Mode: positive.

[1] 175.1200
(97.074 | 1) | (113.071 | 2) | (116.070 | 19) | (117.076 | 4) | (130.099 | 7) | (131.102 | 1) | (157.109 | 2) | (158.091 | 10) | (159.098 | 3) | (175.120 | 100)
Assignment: Composition C6H15N4O2+; not identified further. This scan alone may not settle the call. RT = 18 s

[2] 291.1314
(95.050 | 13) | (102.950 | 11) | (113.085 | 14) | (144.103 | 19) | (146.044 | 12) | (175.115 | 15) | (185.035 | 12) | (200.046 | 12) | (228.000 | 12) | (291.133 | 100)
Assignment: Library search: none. Formula: undetermined. RT = 19 s

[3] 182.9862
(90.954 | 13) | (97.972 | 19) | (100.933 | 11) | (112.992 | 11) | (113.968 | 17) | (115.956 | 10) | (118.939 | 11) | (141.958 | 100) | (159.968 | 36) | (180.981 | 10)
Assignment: Likely inorganic or metal-containing ion. This scan alone may not settle the call. RT = 21 s

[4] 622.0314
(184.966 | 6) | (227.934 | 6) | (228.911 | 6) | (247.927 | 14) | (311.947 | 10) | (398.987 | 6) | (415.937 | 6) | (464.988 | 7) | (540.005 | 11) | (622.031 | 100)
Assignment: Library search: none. Formula: undetermined. RT = 24 s

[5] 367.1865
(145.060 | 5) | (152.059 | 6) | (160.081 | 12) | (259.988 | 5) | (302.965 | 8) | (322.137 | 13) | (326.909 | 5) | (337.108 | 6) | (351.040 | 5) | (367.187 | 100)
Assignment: Composition C18H27N2O6+; not identified further. This scan alone may not settle the call. RT = 41 s

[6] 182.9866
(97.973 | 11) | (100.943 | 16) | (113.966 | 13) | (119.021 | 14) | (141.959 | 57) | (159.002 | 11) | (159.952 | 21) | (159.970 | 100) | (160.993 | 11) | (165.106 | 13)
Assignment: Likely inorganic or metal-containing ion. This scan alone may not settle the call. RT = 53 s

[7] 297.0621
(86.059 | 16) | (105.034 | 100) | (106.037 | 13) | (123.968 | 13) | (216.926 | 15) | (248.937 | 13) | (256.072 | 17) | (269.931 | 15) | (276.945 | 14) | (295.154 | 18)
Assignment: Best ion formula, uncertain: C13H13O8+. This scan alone may not settle the call. Some main peaks are unassigned, so the spectrum may be mixed. RT = 71 s

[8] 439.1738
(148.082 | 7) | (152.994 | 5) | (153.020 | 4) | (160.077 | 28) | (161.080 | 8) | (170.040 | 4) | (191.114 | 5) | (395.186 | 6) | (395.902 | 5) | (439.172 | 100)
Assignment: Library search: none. Formula: undetermined. Precursor loses CO2 to 395.186. RT = 73 s

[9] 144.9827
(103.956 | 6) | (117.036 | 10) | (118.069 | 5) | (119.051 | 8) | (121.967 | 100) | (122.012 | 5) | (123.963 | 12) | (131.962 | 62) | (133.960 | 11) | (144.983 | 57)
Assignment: Likely inorganic or metal-containing ion. RT = 74 s

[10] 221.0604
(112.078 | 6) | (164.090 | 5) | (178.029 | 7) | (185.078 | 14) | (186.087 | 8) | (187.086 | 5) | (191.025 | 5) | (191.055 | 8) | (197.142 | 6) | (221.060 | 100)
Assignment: Composition C10H10ClN4+; not identified further. This scan alone may not settle the call. RT = 77 s

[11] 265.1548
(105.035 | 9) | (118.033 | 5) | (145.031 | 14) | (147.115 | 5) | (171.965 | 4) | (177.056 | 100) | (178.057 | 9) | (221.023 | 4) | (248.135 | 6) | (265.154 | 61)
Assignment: [M+H]+ of C14H20N2O3; a weak lead is Feruloylputrescine, COc1cc(C=CC(=O)NCCCCN)ccc1O or something close to it. This scan alone may not settle the call. RT = 80 s.
Structure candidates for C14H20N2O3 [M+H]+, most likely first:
Feruloylputrescine, COc1cc(C=CC(=O)NCCCCN)ccc1O (38%)
COc1ccc(C=CC(=O)NCCCCN)cc1O (4%)
none of these (58%)
Fragment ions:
147.115 C11H15+
177.056 C10H9O3+ loss of C4H12N2
265.154 C14H21N2O3+ precursor

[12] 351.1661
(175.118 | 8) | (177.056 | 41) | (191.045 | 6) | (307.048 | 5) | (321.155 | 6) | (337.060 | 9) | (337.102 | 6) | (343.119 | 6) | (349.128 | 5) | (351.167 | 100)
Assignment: Ion C16H23N4O5+, likely [M+H]+ of C16H22N4O5; structure open. This scan alone may not settle the call. RT = 83 s.
Structure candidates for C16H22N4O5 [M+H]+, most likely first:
COc1cc(C=CC(=O)NC(CCCNC(=N)N)C(=O)O)ccc1O (in silico) (13%)
COc1ccc(C=CC(=O)NC(CCCN=C(N)N)C(=O)O)cc1O (3%)
none of these (84%)
Fragment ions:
175.118 C6H15N4O2+
191.045 C9H7N2O3+
321.155 C15H21N4O4+ loss of CH2O
351.167 C16H23N4O5+ precursor

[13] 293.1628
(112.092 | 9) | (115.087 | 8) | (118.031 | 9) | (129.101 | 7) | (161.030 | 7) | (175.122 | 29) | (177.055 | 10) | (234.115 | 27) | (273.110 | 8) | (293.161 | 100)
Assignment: Composition C14H21N4O3+; not identified further. This scan alone may not settle the call. RT = 85 s

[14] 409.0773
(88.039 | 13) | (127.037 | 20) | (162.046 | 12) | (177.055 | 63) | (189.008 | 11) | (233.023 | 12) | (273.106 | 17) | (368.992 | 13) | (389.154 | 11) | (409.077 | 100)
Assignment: Composition C16H18NaO11+; not identified further. This scan alone may not settle the call. RT = 88 s

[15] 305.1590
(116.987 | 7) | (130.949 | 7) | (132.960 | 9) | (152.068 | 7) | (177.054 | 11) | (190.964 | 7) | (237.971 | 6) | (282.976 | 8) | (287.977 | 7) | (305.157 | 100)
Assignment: Composition C12H26NaO7+; not identified further. Another ion of the same compound would help confirm this. RT = 90 s

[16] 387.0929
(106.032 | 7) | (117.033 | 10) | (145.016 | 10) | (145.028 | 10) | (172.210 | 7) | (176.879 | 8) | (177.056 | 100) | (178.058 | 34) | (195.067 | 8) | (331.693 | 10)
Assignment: Composition C16H19O11+; not identified further. Another ion of the same compound would help confirm this. Some main peaks are unassigned, so the spectrum may be mixed. RT = 92 s

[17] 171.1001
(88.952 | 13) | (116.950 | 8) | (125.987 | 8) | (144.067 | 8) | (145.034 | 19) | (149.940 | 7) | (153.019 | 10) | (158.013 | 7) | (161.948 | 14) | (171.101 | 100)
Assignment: Composition C9H15O3+; not identified further. This scan alone may not settle the call. RT = 94 s

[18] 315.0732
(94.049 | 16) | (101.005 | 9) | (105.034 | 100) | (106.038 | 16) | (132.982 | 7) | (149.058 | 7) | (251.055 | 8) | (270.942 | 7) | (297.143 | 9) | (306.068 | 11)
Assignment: Tentatively 2-benzoyloxy-3,4,5-trihydroxyhexanedioic acid, O=C(OC(C(=O)O)C(O)C(O)C(O)C(=O)O)c1ccccc1 (C13H14O9, [M+H]+). This scan alone may not settle the call. RT = 95 s.
Structure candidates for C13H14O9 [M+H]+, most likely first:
2-benzoyloxy-3,4,5-trihydroxyhexanedioic acid, O=C(OC(C(=O)O)C(O)C(O)C(O)C(=O)O)c1ccccc1 (55%)
none of these (45%)
Fragment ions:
105.034 C7H5O+
149.058 C9H9O2+
251.055 C12H11O6+ loss of CH2O2 + H2O

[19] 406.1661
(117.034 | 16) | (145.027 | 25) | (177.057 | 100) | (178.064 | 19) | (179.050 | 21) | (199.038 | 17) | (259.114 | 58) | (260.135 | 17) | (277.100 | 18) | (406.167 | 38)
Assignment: Ion C24H24NO5+, likely [M+H]+ of C24H23NO5; structure open. This scan alone may not settle the call. RT = 100 s.
Fragment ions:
117.034 C8H5O+
145.027 C9H5O2+
178.064 C13H8N+
199.038 C12H7O3+
277.100 C22H13+
406.167 C24H24NO5+ precursor

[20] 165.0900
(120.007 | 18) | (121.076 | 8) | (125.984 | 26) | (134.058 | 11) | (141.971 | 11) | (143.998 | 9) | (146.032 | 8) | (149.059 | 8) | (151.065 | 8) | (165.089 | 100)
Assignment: Best ion formula, uncertain: C8H14NaO2+. Another ion of the same compound would help confirm this. RT = 103 s

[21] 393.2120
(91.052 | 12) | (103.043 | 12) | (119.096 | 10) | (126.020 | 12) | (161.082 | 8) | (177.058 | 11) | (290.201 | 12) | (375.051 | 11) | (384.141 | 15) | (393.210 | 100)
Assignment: Best ion formula, uncertain: C16H34NaO9+. Another ion of the same compound would help confirm this. RT = 109 s

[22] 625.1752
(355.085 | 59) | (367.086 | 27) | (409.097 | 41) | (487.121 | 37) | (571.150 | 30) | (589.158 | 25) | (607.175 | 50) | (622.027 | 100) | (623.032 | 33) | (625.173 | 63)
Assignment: Composition C28H33O16+; not identified further. RT = 117 s.
Fragment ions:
355.085 C12H19O12+
367.086 C13H19O12+
409.097 C15H21O13+
487.121 C24H23O11+
589.158 C28H29O14+ loss of 2 H2O
625.173 C28H33O16+ precursor

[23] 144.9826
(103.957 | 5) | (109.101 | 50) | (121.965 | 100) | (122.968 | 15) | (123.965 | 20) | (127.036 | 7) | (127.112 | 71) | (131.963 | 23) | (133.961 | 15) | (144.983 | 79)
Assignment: Likely inorganic or metal-containing ion. RT = 120 s

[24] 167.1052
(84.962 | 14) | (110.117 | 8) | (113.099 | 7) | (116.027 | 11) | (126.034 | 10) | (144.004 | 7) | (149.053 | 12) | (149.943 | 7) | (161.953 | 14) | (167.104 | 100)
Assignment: Best ion formula, uncertain: C8H16NaO2+. This scan alone may not settle the call. RT = 121 s

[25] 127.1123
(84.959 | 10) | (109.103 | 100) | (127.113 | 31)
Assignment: Composition C8H15O+; not identified further. This scan alone may not settle the call. RT = 133 s

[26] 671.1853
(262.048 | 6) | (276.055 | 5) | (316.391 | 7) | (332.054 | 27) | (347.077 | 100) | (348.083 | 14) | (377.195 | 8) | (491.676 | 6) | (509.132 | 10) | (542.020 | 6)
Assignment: Ion C29H35O18+, likely [M+H]+ of C29H34O18; structure open. RT = 134 s.
Fragment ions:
347.077 C17H15O8+
377.195 C21H29O6+

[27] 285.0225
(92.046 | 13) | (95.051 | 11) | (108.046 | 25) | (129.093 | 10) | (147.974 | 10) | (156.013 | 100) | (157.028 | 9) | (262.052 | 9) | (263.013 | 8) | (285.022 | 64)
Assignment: [M+H]+ of C10H9ClN4O2S, probably Sulfachloropyridazine, Nc1ccc(S(=O)(=O)Nc2ccc(Cl)nn2)cc1. RT = 135 s

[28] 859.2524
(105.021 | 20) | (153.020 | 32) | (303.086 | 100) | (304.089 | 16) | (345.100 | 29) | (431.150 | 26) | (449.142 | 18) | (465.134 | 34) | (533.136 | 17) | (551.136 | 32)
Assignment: Ion C37H47O23+, likely [M+H]+ of C37H46O23; structure open. RT = 147 s.
Structure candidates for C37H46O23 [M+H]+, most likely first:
COc1ccc(C2CC(=O)c3c(O)cc(OC4OC(COC5OC(C)C(O)C(O)C5O)C(O)C(O)C4OC4OC(COC(=O)CC(=O)O)C(O)C(O)C4O)cc3O2)cc1O (in silico) (11%)
none of these (89%)
Fragment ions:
303.086 C16H15O6+
345.100 C11H21O12+
431.150 C26H23O6+
449.142 C22H25O10+
533.136 C18H29O18+
551.136 C25H27O14+

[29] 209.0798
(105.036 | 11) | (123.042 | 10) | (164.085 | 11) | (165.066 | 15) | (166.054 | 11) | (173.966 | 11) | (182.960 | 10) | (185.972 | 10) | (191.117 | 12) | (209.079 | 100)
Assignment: Best ion formula, uncertain: C9H14NaO4+. Another ion of the same compound would help confirm this. RT = 153 s

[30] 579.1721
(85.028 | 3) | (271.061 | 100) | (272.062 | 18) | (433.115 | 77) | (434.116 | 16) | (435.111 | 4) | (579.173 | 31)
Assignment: [M+H]+ of C27H30O14; a weak lead is Isorhoifolin, CC1OC(OCC2OC(Oc3cc(O)c4c(=O)cc(-c5ccc(O)cc5)oc4c3)C(O)C(O)C2O)C(O)C(O)C1O or something close to it. RT = 159 s.
Structure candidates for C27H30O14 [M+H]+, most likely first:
Isorhoifolin, CC1OC(OCC2OC(Oc3cc(O)c4c(=O)cc(-c5ccc(O)cc5)oc4c3)C(O)C(O)C2O)C(O)C(O)C1O (68%)
none of these (32%)
Fragment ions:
271.061 C15H11O5+
433.115 C21H21O10+
579.173 C27H31O14+ precursor

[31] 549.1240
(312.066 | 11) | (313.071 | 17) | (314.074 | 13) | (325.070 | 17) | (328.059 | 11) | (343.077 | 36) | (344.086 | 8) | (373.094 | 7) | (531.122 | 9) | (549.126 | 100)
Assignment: Best ion formula, uncertain: C25H25O14+. RT = 164 s.
Fragment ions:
313.071 C17H13O6+
325.070 C18H13O6+
343.077 C18H15O7+
549.126 C25H25O14+ precursor

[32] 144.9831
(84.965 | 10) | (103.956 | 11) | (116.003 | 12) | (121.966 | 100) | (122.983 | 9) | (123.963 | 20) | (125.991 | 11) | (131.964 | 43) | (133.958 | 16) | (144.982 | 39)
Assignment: Likely inorganic or metal-containing ion. RT = 165 s

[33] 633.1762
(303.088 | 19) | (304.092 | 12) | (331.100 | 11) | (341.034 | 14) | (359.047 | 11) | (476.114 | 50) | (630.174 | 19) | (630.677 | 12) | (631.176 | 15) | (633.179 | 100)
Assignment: [M+Na]+ of C28H34O15; probably COc1cc(C2CC(=O)c3c(O)cc(OC4OC(CO)C(O)C(O)C4OC4OC(C)C(O)C(O)C4O)cc3O2)ccc1O or a near isomer. RT = 166 s.
Structure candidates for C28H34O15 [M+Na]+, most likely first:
Hesperidin, COc1ccc(C2CC(=O)c3c(O)cc(OC4OC(COC5OC(C)C(O)C(O)C5O)C(O)C(O)C4O)cc3O2)cc1O (30%)
Neohesperidin, COc1ccc(C2CC(=O)c3c(O)cc(OC4OC(CO)C(O)C(O)C4OC4OC(C)C(O)C(O)C4O)cc3O2)cc1O (9%)
Clematin, COc1cc(C2CC(=O)c3c(O)cc(OC4OC(COC5OC(C)C(O)C(O)C5O)C(O)C(O)C4O)cc3O2)ccc1O (7%)
COc1cc(C2CC(=O)c3c(O)cc(OC4OC(CO)C(O)C(O)C4OC4OC(C)C(O)C(O)C4O)cc3O2)ccc1O (5%)
COc1ccc(C=CC(=O)c2c(O)cc(OC3OC(CO)C(O)C(O)C3OC3OC(C)C(O)C(O)C3O)cc2O)cc1O (4%)
none of these (45%)
Fragment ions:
359.047 C10H15O14+

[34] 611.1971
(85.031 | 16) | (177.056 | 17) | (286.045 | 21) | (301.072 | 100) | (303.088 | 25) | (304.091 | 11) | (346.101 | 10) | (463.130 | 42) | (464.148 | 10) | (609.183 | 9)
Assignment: [M+H]+ of C28H34O15; a weak lead is Hesperidin, COc1ccc(C2CC(=O)c3c(O)cc(OC4OC(COC5OC(C)C(O)C(O)C5O)C(O)C(O)C4O)cc3O2)cc1O or something close to it. Class: Flavonoids. RT = 171 s.
Structure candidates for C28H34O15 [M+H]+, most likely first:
Hesperidin, COc1ccc(C2CC(=O)c3c(O)cc(OC4OC(COC5OC(C)C(O)C(O)C5O)C(O)C(O)C4O)cc3O2)cc1O (11%)
Neohesperidin, COc1ccc(C2CC(=O)c3c(O)cc(OC4OC(CO)C(O)C(O)C4OC4OC(C)C(O)C(O)C4O)cc3O2)cc1O (7%)
COc1cc(O)cc(C2CC(=O)c3c(O)cc(OC4OC(CO)C(O)C(O)C4OC4OC(C)C(O)C(O)C4O)cc3O2)c1 (7%)
COc1ccc(C2CC(=O)c3c(O)cc(OC4OC(C)C(O)C(O)C4OC4OC(CO)C(O)C(O)C4O)cc3O2)cc1O (5%)
COc1ccc(C2CC(=O)c3c(O)cc(O)cc3O2)cc1OC1OC(COC2OC(C)C(O)C(O)C2O)C(O)C(O)C1O (4%)
none of these (66%)
Fragment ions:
301.072 C16H13O6+

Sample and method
Sample origin: Citrus sinensis
Mass spectrometer: maXis 4G
Preparation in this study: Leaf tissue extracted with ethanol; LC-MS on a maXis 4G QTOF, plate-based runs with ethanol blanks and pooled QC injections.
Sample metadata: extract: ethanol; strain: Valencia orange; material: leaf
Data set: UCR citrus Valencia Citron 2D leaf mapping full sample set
